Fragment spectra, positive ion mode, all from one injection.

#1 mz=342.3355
msms = [(95.0884, 11), (127.0521, 8), (135.0783, 8), (135.1200, 6), (164.0959, 5), (179.0510, 7), (182.0747, 7), (217.2002, 8), (274.3263, 7), (283.2079, 7), (283.2625, 100, "C18H35O2+ (loss of C3H9N)"), (283.9723, 7), (284.2683, 32), (285.2641, 8)]
Identity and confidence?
Ion formula probably C21H44NO2+. May be an in-source fragment. Estimated probability 0.56. tR 5.2 min.

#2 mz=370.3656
msms = [(95.0830, 7), (107.0656, 9), (135.1177, 8, "C10H15+"), (139.0744, 9), (147.1121, 8), (173.1347, 9), (311.2024, 9), (311.2321, 5), (311.2951, 100, "C20H39O2+ (loss of C3H9N)"), (312.2677, 16), (312.3002, 14), (324.3073, 8), (368.4213, 10), (370.3612, 8)]
What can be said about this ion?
[M]+ of C23H48NO2; a weak lead is Choline stearate, CCCCCCCCCCCCCCCCCC(=O)OCC[N+](C)(C)C or something close to it. This scan alone may not settle the call. Estimated probability 0.62. tR 7.0 min.
Chance of each structure for C23H48NO2 [M]+: Choline stearate, CCCCCCCCCCCCCCCCCC(=O)OCC[N+](C)(C)C 0.62; none of these 0.38

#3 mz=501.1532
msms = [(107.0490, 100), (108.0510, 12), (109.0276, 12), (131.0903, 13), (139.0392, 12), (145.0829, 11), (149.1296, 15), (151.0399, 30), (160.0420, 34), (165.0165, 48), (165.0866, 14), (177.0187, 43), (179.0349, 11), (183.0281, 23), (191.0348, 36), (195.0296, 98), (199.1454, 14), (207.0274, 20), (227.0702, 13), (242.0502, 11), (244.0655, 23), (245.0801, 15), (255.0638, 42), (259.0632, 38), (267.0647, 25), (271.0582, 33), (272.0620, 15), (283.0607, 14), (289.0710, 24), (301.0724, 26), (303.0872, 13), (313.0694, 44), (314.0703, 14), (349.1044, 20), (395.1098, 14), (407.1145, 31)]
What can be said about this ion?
By mass alone: 139.0392 C7H7O3+. tR 2.8 min.

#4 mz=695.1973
msms = [(126.0790, 7), (128.0445, 11, "C4H6N3O2+"), (141.0188, 9, "C6H5O4+"), (159.0291, 6), (172.0718, 90, "C6H10N3O3+"), (173.0746, 6), (274.0933, 4), (348.1030, 100), (349.1055, 19)]
Annotation?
Ion formula probably C24H35N6O18+. Estimated probability 0.88. tR 0.7 min.

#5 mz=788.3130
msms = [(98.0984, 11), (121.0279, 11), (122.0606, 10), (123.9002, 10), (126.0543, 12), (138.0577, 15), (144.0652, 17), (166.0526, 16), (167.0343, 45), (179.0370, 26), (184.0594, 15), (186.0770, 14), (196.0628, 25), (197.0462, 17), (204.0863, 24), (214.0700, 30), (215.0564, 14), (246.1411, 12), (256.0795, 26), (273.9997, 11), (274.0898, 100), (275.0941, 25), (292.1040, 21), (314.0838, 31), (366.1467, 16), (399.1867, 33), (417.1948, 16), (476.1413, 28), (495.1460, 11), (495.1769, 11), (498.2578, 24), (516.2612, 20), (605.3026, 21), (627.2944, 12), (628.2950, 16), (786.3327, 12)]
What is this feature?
By mass alone: 144.0652 C6H10NO3+, 122.0606 C7H8NO+. tR 1.0 min.

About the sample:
Source: Mus musculus
Instrument: impact
Sample: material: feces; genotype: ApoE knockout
Study: ApoE-Knockout Mice Hypoxia Antibiotics
Keywords: Fecal, Mouse, Hypoxia
